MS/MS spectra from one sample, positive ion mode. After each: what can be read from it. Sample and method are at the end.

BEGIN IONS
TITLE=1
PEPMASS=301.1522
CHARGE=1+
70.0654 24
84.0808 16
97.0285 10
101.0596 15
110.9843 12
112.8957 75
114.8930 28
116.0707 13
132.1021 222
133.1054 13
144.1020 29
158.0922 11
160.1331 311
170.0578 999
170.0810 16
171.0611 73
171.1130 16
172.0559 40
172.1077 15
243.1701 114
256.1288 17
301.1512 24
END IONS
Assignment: Neutral losses: C2H8NO4P to 160.1331. Small ions: 160.1331 C8H18NO2+, 132.1021 C6H14NO2+. Candidate ion formulas, none certain: C10H26N2O6P+ (70% of fragment height). Elutes at 0.3 min.

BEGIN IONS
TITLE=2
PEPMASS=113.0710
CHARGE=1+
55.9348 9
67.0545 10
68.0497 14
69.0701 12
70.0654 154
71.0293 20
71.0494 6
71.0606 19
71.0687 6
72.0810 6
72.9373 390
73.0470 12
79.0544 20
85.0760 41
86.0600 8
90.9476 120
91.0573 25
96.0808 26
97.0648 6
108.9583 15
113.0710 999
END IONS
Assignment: Tentative composition C5H9N2O+. Elutes at 0.6 min.

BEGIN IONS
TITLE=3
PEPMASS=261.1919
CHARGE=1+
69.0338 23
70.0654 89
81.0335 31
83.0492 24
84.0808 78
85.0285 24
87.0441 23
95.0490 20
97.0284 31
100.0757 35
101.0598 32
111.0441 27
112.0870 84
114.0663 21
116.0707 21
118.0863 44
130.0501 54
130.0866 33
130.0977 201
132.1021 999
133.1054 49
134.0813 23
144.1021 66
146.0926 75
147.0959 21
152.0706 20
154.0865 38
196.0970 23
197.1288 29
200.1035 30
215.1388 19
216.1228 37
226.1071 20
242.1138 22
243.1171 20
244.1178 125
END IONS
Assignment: Small ions: 146.0926 C5H12N3O2+, 144.1021 C7H14NO2+, 132.1021 C6H14NO2+, 130.0977 C5H12N3O+, 130.0501 C5H8NO3+, 112.0870 C5H10N3+, 84.0808 C5H10N+, 70.0654 C4H8N+. Candidate ion formulas, none certain: C11H25N4O3+ (83% of fragment height). Elutes at 0.3 min.

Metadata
Species: Homo sapiens
Mass spectrometer: Q Exactive
Study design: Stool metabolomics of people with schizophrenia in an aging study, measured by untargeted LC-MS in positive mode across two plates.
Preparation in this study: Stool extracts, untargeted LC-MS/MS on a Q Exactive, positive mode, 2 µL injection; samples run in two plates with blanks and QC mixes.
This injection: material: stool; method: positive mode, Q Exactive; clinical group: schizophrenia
Study: Schizophrenia and aging study
